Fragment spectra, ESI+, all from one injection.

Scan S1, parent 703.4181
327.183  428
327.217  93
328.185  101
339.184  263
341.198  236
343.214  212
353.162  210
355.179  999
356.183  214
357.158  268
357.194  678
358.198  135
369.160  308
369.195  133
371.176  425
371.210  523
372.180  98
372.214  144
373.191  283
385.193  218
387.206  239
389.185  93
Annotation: Formula candidates: C33H64N2NaO10S+, score 0.14. RT = 251 s

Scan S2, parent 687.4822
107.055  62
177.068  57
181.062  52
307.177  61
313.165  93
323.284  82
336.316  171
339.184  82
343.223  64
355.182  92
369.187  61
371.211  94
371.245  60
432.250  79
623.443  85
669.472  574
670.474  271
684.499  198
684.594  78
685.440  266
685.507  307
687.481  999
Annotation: Ion formula probably C39H68NaO8+. RT = 589 s

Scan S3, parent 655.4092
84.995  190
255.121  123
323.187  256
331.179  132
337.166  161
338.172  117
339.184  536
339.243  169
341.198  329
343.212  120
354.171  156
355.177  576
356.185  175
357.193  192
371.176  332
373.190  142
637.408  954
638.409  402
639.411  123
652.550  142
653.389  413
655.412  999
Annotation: No annotation. RT = 502 s

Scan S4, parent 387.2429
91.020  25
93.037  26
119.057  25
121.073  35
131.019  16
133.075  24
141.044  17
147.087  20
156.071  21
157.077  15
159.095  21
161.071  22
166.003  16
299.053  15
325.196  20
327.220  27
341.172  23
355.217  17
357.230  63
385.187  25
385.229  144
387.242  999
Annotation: Precursor loses CH2O to 357.230, CH4O to 355.217, C2H4O2 to 327.220. RT = 360 s

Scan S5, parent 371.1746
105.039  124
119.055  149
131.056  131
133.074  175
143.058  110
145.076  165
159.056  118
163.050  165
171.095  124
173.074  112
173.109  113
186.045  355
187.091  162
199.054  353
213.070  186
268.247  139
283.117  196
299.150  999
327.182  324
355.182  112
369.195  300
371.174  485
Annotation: No confident match or formula. RT = 270 s

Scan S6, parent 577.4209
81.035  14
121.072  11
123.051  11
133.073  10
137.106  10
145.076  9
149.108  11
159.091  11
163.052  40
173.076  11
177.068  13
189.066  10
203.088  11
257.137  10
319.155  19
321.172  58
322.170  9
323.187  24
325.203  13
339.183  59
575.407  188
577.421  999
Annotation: Low-mass fragments fit 149.108 C9H13N2+. RT = 628 s

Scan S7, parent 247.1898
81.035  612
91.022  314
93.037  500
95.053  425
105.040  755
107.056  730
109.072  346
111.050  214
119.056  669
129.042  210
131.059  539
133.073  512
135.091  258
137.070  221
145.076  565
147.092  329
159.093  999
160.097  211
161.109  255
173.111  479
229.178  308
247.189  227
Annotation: Precursor loses H2O to 229.178. Low-mass fragments fit 135.091 C8H11N2+. RT = 343 s

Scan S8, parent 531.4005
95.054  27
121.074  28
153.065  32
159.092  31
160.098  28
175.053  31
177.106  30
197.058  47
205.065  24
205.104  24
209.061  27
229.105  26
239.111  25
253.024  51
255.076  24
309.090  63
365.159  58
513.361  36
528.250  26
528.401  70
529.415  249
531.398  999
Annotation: Low-mass fragments fit 153.065 C7H9N2O2+. RT = 566 s

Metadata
Organism or sample type: Sarcophyton glaucum
Acquired on: maXis
This injection: genotype: clade D; method: C18 reverse phase, ESI positive, maXis; extract: dichloromethane-methanol (1:1); material: soft coral tissue, dried; latitude and longitude as deposited: 7.54 N, 134.47 E
Dataset: Sarcophyton coral samples from Palau
Tags: coral
